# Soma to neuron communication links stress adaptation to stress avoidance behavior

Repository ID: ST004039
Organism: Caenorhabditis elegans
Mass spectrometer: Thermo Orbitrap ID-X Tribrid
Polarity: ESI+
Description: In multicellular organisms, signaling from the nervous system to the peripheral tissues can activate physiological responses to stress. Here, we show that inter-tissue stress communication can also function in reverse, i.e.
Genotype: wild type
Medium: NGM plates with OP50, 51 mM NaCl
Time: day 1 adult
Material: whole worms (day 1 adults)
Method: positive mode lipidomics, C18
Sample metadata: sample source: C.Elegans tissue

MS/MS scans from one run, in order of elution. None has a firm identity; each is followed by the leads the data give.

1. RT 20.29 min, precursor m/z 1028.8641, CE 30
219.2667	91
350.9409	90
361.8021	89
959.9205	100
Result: Best ion formula, uncertain: C67H114NO6+. Much of the strong signal is not assigned to this ion.

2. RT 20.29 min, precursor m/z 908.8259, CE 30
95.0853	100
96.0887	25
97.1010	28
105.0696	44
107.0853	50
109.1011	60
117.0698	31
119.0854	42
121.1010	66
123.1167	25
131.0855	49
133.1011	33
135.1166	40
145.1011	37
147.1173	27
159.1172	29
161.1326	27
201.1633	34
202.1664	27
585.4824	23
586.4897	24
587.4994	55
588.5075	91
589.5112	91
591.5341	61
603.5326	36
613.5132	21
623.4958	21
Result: Fragments with one fitting formula: 131.0855 C10H11+, 121.1010 C9H13+, 109.1011 C8H13+, 107.0853 C8H11+, 95.0853 C7H11+. The spectrum may be mixed.

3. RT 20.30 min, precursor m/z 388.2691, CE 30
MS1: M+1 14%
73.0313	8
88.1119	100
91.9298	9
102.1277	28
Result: Best ion formula, uncertain: C20H38NO6+. This scan alone may not settle the call.

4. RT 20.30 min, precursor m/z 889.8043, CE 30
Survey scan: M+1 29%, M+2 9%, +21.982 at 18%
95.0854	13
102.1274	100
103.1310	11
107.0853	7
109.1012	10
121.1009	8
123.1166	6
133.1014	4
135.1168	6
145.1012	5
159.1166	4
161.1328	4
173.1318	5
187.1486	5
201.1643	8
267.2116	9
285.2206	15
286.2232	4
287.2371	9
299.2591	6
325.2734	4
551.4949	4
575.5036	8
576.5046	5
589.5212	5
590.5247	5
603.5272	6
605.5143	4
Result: Best ion formula, uncertain: C56H106NO6+. What was isolated is the M+1 isotope of that ion.

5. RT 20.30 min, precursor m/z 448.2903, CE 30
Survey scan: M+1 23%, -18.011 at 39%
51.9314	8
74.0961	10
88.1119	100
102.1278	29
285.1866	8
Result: Formula candidates: C22H42NO8+, score 0.85. Fragments with one fitting formula: 102.1278 C6H16N+, 88.1119 C5H14N+, 74.0961 C4H12N+.

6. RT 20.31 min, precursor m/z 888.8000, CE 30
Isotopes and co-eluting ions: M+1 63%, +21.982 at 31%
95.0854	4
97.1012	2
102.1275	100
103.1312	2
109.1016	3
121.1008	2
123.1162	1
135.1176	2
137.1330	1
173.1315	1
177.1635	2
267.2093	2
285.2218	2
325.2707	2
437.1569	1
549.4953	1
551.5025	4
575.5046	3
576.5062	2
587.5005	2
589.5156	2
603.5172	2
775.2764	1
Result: Best ion formula, uncertain: C56H106NO6+.

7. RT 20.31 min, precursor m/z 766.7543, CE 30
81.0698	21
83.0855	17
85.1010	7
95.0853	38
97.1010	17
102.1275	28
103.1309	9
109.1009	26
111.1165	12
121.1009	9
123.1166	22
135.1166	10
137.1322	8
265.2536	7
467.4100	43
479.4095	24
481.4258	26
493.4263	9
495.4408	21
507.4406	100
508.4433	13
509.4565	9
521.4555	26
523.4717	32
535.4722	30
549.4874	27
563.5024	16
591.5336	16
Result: Fragments with one fitting formula: 123.1166 C9H15+, 109.1009 C8H13+, 102.1275 C6H16N+, 95.0853 C7H11+, 81.0698 C6H9+. The spectrum may be mixed.

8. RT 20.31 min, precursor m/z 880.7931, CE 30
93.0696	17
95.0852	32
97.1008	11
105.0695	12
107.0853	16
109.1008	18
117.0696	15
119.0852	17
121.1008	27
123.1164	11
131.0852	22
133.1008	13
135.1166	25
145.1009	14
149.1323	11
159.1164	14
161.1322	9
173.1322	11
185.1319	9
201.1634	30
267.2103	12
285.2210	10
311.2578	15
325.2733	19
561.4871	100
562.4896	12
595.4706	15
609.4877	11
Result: Fragments with one fitting formula: 135.1166 C10H15+, 131.0852 C10H11+, 121.1008 C9H13+, 109.1008 C8H13+, 95.0852 C7H11+. The spectrum may be mixed.

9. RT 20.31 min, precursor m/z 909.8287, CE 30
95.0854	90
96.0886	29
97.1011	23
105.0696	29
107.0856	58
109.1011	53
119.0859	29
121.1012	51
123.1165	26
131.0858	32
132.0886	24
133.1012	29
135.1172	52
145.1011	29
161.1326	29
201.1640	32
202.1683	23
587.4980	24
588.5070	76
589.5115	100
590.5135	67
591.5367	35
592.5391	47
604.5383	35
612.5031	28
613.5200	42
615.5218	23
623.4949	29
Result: Fragments with one fitting formula: 133.1012 C10H13+, 121.1012 C9H13+, 109.1011 C8H13+, 107.0856 C8H11+, 95.0854 C7H11+. The spectrum may be mixed.

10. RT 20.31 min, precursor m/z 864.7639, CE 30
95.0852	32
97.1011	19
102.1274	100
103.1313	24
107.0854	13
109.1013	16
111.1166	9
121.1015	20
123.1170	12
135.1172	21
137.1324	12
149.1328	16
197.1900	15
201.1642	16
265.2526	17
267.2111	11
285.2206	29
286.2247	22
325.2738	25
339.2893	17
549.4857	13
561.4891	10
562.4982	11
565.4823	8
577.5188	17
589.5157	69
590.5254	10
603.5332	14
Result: Fragments with one fitting formula: 109.1013 C8H13+, 107.0854 C8H11+, 102.1274 C6H16N+, 97.1011 C7H13+, 95.0852 C7H11+. The spectrum may be mixed.

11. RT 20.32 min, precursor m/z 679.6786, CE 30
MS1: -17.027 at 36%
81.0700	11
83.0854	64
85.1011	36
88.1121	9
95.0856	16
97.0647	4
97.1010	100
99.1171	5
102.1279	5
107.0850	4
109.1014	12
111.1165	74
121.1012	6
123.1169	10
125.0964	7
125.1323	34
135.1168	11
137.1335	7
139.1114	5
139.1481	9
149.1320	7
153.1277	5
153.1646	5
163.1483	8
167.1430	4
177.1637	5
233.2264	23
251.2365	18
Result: Composition C44H88NO3+; not identified further. What was isolated is the M+1 isotope of that ion.

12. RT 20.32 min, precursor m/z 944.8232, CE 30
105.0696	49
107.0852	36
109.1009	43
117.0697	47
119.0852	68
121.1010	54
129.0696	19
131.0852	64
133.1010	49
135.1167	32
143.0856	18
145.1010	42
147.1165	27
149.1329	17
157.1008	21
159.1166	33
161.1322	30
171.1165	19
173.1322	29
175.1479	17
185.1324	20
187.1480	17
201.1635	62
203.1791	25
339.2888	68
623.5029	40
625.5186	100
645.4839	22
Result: Fragments with one fitting formula: 133.1010 C10H13+, 131.0852 C10H11+, 121.1010 C9H13+, 119.0852 C9H11+, 105.0696 C8H9+. The spectrum may be mixed.

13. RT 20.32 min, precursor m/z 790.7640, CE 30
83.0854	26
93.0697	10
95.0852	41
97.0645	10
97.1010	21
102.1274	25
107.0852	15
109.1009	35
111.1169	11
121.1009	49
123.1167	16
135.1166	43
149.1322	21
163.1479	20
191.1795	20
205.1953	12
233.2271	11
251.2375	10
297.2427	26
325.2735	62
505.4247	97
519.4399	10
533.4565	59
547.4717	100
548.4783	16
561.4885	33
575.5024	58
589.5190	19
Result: Fragments with one fitting formula: 135.1166 C10H15+, 121.1009 C9H13+, 109.1009 C8H13+, 95.0852 C7H11+, 83.0854 C6H11+. The spectrum may be mixed.

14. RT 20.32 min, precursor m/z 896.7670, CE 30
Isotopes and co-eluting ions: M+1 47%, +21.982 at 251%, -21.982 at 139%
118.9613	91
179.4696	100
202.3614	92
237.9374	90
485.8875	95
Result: Composition C55H103NNaO6+; not identified further. Another ion of the same compound would help confirm this. Much of the strong signal is not assigned to this ion.

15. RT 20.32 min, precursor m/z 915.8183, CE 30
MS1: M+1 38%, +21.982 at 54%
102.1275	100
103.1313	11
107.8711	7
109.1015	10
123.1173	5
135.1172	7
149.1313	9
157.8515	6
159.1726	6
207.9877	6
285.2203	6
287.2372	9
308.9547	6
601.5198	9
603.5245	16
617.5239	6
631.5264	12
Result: Composition C58H108NO6+; not identified further. What was isolated is the M+1 isotope of that ion.

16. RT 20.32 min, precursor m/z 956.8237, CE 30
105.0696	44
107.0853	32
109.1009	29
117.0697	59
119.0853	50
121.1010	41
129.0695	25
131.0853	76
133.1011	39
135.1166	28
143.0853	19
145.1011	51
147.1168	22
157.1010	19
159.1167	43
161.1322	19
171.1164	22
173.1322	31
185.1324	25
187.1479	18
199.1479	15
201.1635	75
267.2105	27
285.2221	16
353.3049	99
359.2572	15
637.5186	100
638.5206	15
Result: Fragments with one fitting formula: 145.1011 C11H13+, 131.0853 C10H11+, 119.0853 C9H11+, 117.0697 C9H9+, 105.0696 C8H9+. The spectrum may be mixed.

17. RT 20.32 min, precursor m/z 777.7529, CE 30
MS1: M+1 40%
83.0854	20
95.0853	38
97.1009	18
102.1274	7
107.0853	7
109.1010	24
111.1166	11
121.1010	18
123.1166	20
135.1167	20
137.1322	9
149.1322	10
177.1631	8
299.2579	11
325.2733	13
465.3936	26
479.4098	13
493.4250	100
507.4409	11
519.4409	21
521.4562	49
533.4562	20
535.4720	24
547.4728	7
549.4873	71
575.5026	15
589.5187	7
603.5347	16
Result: Fragments with one fitting formula: 135.1167 C10H15+, 123.1166 C9H15+, 109.1010 C8H13+, 95.0853 C7H11+, 83.0854 C6H11+.

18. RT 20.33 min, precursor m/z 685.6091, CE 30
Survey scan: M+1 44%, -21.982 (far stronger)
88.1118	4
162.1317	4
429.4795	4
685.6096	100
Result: Composition C43H82NaO4+; not identified further. Another ion of the same compound would help confirm this.

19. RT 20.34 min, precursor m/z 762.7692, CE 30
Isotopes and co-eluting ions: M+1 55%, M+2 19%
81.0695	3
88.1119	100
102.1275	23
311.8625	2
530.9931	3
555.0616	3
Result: Fragments: 102.1275 C6H16N+, 88.1119 C5H14N+. Tentatively the lipid Cer 50:1;O2 (C50H99NO3, [M+H]+).
